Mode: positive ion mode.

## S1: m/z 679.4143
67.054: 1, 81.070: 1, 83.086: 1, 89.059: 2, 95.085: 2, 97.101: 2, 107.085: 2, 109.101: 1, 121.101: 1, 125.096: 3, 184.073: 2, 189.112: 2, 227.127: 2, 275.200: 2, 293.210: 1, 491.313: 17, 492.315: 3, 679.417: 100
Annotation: Fragments with one fitting formula: 125.096 C8H13O+, 109.101 C8H13+, 107.085 C8H11+, 97.101 C7H13+, 95.085 C7H11+, 89.059 C4H9O2+, 83.086 C6H11+, 67.054 C5H7+. Tentative formulas, best first: C36H59N2O10+ (100% of fragment height). RT 6.4 min.

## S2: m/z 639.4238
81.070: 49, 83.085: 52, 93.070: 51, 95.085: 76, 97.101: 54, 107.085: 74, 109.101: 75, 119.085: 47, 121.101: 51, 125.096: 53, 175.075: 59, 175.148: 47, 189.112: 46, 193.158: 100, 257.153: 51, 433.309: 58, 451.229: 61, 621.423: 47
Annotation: Fragments with one fitting formula: 125.096 C8H13O+, 121.101 C9H13+, 109.101 C8H13+, 107.085 C8H11+, 97.101 C7H13+, 95.085 C7H11+, 93.070 C7H9+, 83.085 C6H11+. RT 6.4 min.

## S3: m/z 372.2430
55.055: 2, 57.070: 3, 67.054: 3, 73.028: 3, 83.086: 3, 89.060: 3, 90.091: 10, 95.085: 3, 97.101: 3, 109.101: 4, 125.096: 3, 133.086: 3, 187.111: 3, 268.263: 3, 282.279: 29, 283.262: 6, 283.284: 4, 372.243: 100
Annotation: Fragments with one fitting formula: 125.096 C8H13O+, 109.101 C8H13+, 97.101 C7H13+, 95.085 C7H11+, 90.091 C4H12NO+, 83.086 C6H11+, 73.028 C3H5O2+, 57.070 C4H9+. RT 6.4 min.

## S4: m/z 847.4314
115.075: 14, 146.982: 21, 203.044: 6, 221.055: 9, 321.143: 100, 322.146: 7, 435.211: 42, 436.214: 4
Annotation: Assigned ions: 321.143 C12H27NaO6P+, 221.055 C6H15NaO5P+, 203.044 C6H13NaO4P+, 146.982 C2H5NaO4P+, 115.075 C6H11O2+. Best ion formula, uncertain: C36H74NaO16P2+. RT 6.4 min.
Possible structures for C18H37O8P [2M+Na]+ (probability): CCCCOCCOP(=O)(OCCOCCCC)OCCOC(=O)CCC (in silico) (0.14) | CCCCOCCOP(=O)(OCCOCCCC)OCCOC(=O)C(C)C (in silico) (0.04) | bis(2-butoxyethyl) 2-(4-oxobutoxy)ethyl phosphate, CCCCOCCOP(=O)(OCCOCCCC)OCCOCCCC=O (0.04) | not listed (0.78)

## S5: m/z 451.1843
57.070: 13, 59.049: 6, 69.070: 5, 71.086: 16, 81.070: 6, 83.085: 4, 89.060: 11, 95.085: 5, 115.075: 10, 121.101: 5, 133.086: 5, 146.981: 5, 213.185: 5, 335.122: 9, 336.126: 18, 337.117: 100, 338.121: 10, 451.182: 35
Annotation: Fragments with one fitting formula: 133.086 C6H13O3+, 115.075 C6H11O2+, 95.085 C7H11+, 89.060 C4H9O2+, 81.070 C6H9+, 71.086 C5H11+, 59.049 C3H7O+, 57.070 C4H9+. Tentative formulas, best first: C21H33NaO7P+ (92% of fragment height). RT 6.4 min.

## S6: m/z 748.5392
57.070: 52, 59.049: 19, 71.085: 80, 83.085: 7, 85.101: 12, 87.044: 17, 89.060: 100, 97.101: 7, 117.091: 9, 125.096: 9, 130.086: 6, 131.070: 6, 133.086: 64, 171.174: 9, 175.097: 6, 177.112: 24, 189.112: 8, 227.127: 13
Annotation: Tentatively CCCCCCCCCCOCCOCCOCCOCCOCCOCCOCCOCCOCCOCCOCCOCCOCCO or a related isomer (C36H74O14, [M+NH4]+). RT 6.4 min.
Possible structures for C36H74O14 [M+NH4]+ (probability): CCCCCCCCCCOCCOCCOCCOCCOCCOCCOCCOCCOCCOCCOCCOCCOCCO (0.38) | not listed (0.62)

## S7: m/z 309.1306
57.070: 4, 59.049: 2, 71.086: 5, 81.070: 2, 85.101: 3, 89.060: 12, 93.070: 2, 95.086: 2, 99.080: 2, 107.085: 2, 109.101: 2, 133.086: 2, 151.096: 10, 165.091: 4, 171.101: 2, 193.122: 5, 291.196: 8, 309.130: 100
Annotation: Likely formula C14H22O6 ([M+Na]+, ion C14H22NaO6+). Another ion of the same compound would help confirm this. RT 6.5 min.

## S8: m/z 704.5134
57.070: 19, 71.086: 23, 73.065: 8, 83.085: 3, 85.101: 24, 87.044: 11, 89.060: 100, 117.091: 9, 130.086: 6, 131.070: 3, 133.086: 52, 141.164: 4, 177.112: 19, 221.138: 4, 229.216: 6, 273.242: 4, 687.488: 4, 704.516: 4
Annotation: Tentatively CCCCCCCCCCOCCOCCOCCOCCOCCOCCOCCOCCOCCOCCOCCOCCO or a related isomer (C34H70O13, [M+NH4]+). Likely class: Organooxygen compounds. RT 6.5 min.
Possible structures for C34H70O13 [M+NH4]+ (probability): CCCCCCCCCCOCCOCCOCCOCCOCCOCCOCCOCCOCCOCCOCCOCCO (0.53) | not listed (0.47)

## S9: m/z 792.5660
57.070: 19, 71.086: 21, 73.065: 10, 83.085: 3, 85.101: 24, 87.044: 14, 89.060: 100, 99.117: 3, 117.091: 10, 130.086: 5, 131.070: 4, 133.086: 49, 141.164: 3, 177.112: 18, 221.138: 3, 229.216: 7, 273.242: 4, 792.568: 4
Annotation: Likely CCCCCCCCCCOCCOCCOCCOCCOCCOCCOCCOCCOCCOCCOCCOCCOCCOCCO or a close isomer (C38H78O15, [M+NH4]+). Likely class: Organooxygen compounds. RT 6.5 min.
Possible structures for C38H78O15 [M+NH4]+ (probability): CCCCCCCCCCOCCOCCOCCOCCOCCOCCOCCOCCOCCOCCOCCOCCOCCOCCO (0.71) | not listed (0.29)

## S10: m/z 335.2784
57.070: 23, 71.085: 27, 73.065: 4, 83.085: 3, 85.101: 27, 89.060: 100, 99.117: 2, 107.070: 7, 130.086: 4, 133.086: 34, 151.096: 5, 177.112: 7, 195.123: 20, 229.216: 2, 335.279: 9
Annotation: Tentatively 2-[2-[2-(2-decoxyethoxy)ethoxy]ethoxy]ethanol, CCCCCCCCCCOCCOCCOCCOCCO or a related isomer (C18H38O5, [M+H]+). Likely class: Organooxygen compounds. RT 6.5 min.
Possible structures for C18H38O5 [M+H]+ (probability): 2-[2-[2-(2-decoxyethoxy)ethoxy]ethoxy]ethanol, CCCCCCCCCCOCCOCCOCCOCCO (0.70) | not listed (0.30)

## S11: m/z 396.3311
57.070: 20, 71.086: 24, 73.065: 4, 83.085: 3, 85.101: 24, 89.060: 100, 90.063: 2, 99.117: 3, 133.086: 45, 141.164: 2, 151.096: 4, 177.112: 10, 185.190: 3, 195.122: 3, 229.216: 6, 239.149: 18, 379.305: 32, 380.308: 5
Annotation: Mass differences fit NH3 to 379.305. Peaks explained: 379.305 C20H43O6+, 133.086 C6H13O3+, 89.060 C4H9O2+. Tentatively 2-[2-[2-[2-(2-decoxyethoxy)ethoxy]ethoxy]ethoxy]ethanol, CCCCCCCCCCOCCOCCOCCOCCOCCO or a related isomer (C20H42O6, [M+NH4]+). RT 6.5 min.
Possible structures for C20H42O6 [M+NH4]+ (probability): 2-[2-[2-[2-(2-decoxyethoxy)ethoxy]ethoxy]ethoxy]ethanol, CCCCCCCCCCOCCOCCOCCOCCOCCO (0.53) | CCCCC(C)CCCCOCCOCCOCCOCCOCCO (0.06) | CCCCCCC(C)CCOCCOCCOCCOCCOCCO (0.05) | CC(C)CCCCCCCOCCOCCOCCOCCOCCO (0.04) | CCCCCC(C)CCCOCCOCCOCCOCCOCCO (0.04) | not listed (0.28)

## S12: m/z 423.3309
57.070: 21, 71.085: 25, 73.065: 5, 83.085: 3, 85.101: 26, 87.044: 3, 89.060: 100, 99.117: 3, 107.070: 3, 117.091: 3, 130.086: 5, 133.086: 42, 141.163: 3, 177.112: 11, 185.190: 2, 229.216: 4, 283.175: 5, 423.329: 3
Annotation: Tentatively CCCCCCCCCCOCCOCCOCCOCCOCCOCCO or a related isomer (C22H46O7, [M+H]+). Likely class: Organooxygen compounds. RT 6.5 min.
Possible structures for C22H46O7 [M+H]+ (probability): CCCCCCCCCCOCCOCCOCCOCCOCCOCCO (0.60) | not listed (0.40)

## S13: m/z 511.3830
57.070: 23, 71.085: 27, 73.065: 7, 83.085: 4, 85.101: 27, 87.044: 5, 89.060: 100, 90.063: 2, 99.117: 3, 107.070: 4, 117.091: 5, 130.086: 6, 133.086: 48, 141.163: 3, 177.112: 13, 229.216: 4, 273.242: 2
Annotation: Tentatively CCCCCCCCCCOCCOCCOCCOCCOCCOCCOCCOCCO or a related isomer (C26H54O9, [M+H]+). Likely class: Organooxygen compounds. RT 6.5 min.
Possible structures for C26H54O9 [M+H]+ (probability): CCCCCCCCCCOCCOCCOCCOCCOCCOCCOCCOCCO (0.62) | not listed (0.38)

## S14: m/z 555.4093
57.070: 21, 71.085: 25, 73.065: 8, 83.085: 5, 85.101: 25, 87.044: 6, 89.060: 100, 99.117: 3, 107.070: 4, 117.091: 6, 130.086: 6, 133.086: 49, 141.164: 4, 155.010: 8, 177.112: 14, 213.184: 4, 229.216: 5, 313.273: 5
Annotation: Tentatively CCCCCCCCCCOCCOCCOCCOCCOCCOCCOCCOCCOCCO or a related isomer (C28H58O10, [M+H]+). Likely class: Organooxygen compounds. RT 6.5 min.
Possible structures for C28H58O10 [M+H]+ (probability): CCCCCCCCCCOCCOCCOCCOCCOCCOCCOCCOCCOCCO (0.51) | CC(C)CCCCCCCOCCOCCOCCOCCOCCOCCOCCOCCOCCO (0.06) | not listed (0.43)

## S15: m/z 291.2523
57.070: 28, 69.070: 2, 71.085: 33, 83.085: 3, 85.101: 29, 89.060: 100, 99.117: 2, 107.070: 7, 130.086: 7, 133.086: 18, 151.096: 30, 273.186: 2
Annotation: Fragments: 151.096 C6H15O4+, 85.101 C6H13+, 71.085 C5H11+, 57.070 C4H9+. Tentatively 2-[2-(2-decoxyethoxy)ethoxy]ethanol, CCCCCCCCCCOCCOCCOCCO or a related isomer (C16H34O4, [M+H]+). Likely class: Organooxygen compounds. RT 6.5 min.
Possible structures for C16H34O4 [M+H]+ (probability): 2-[2-(2-decoxyethoxy)ethoxy]ethanol, CCCCCCCCCCOCCOCCOCCO (0.54) | 2-[2-(2-decan-2-yloxyethoxy)ethoxy]ethanol, CCCCCCCCC(C)OCCOCCOCCO (0.04) | not listed (0.42)

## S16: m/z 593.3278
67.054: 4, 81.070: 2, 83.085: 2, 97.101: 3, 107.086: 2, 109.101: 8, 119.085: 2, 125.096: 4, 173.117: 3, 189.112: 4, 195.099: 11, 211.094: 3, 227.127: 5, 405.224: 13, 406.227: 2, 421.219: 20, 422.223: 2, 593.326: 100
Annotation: Assigned ions: 421.219 C21H34NaO7+, 405.224 C21H34NaO6+, 195.099 C9H16NaO3+. Best ion formula, uncertain: C30H50NaO10+. RT 6.6 min.

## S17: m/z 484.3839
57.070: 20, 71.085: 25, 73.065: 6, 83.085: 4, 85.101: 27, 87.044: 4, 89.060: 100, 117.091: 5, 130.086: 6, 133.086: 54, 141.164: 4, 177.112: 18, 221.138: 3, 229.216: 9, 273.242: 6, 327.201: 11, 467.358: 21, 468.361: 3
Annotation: Mass differences fit NH3 to 467.358. Tentatively CCCCCCCCCCOCCOCCOCCOCCOCCOCCOCCO or a related isomer (C24H50O8, [M+NH4]+). Likely class: Organooxygen compounds. RT 6.6 min.
Possible structures for C24H50O8 [M+NH4]+ (probability): CCCCCCCCCCOCCOCCOCCOCCOCCOCCOCCO (0.68) | not listed (0.32)

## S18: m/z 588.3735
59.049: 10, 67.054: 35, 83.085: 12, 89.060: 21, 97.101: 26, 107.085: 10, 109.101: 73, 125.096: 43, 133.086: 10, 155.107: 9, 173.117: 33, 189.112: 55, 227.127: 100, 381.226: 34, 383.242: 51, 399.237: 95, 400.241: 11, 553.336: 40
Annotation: Mass differences fit H2O + NH3 to 553.336. Best ion formula, uncertain: C30H54NO10+. RT 6.6 min.

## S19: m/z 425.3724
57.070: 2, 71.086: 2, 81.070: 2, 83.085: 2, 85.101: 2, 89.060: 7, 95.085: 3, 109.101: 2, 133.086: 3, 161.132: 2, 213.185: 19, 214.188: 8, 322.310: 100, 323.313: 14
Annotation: Peaks explained: 322.310 C21H40NO+, 213.185 C13H25O2+. Tentatively CCCCCCCCC=CCCCCCCCC(=O)NCCC[N+](C)(C)CC(=O)[O-] or a related isomer (C25H48N2O3, [M+H]+). RT 6.6 min.
Possible structures for C25H48N2O3 [M+H]+ (probability): CCCCCCCCC=CCCCCCCCC(=O)NCCC[N+](C)(C)CC(=O)[O-] (0.60) | not listed (0.40)

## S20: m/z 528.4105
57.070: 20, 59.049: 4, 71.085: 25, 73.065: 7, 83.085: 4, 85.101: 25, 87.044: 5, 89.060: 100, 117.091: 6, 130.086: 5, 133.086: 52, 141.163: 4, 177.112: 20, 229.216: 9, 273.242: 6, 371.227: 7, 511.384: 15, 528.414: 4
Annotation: Mass differences fit NH3 to 511.384. Likely CCCCCCCCCCOCCOCCOCCOCCOCCOCCOCCOCCO or a close isomer (C26H54O9, [M+NH4]+). RT 6.6 min.
Possible structures for C26H54O9 [M+NH4]+ (probability): CCCCCCCCCCOCCOCCOCCOCCOCCOCCOCCOCCO (0.70) | not listed (0.30)

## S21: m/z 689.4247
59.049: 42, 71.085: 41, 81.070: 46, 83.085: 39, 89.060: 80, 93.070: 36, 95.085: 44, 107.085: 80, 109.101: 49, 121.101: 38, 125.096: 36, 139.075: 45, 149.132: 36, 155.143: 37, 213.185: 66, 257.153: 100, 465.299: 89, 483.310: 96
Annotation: Peaks explained: 483.310 C30H43O5+, 465.299 C30H41O4+, 257.153 C17H21O2+, 107.085 C8H11+. Best ion formula, uncertain: C39H61O10+. RT 6.6 min.

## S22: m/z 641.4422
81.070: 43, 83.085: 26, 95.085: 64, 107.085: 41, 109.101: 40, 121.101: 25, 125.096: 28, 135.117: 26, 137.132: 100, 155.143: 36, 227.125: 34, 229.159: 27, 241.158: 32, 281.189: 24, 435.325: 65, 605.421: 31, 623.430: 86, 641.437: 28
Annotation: Mass differences fit H2O to 623.430, 2 H2O to 605.421. Best ion formula, uncertain: C39H61O7+. Another ion of the same compound would help confirm this. RT 6.6 min.

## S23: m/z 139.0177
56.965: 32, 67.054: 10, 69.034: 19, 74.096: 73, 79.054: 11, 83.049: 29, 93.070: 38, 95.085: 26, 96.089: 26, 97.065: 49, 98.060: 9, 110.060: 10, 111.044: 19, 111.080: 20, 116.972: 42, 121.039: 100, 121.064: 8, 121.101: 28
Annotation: Not annotated. RT 6.6 min.

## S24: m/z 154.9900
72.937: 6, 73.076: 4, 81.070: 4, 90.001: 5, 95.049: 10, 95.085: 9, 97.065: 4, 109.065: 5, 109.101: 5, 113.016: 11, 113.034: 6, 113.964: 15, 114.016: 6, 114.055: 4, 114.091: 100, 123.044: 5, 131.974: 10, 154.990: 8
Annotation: Likely inorganic or metal-containing ion. This scan alone may not settle the call. RT 6.6 min.

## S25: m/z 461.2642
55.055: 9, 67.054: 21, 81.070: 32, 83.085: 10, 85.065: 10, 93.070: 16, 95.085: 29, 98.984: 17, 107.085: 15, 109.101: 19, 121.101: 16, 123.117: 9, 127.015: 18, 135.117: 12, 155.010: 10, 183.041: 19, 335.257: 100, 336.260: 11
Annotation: Tentatively CCC=CCC=CCC=CCCCCCCCC(=O)OCC(O)COP(=O)(O)OCC or a related isomer (C23H41O7P, [M+H]+). Likely class: Glycerophospholipids. RT 6.6 min.
Possible structures for C23H41O7P [M+H]+ (probability): CCC=CCC=CCC=CCCCCCCCC(=O)OCC(O)COP(=O)(O)OCC (0.43) | CCC=CCC=CCC=CCCCCCCCC(=O)OC(CO)COP(=O)(O)OCC (in silico) (0.04) | not listed (0.53)

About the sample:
Source given for the study: built environment
Instrument: Q Exactive
Extract: 50% ethanol
Setting: research building
Method: C18 positive ESI Q Exactive Plus
Surface location: floor_Office
Material: linoleum surface swab
Project: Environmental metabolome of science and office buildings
Keywords: built environment
Accession: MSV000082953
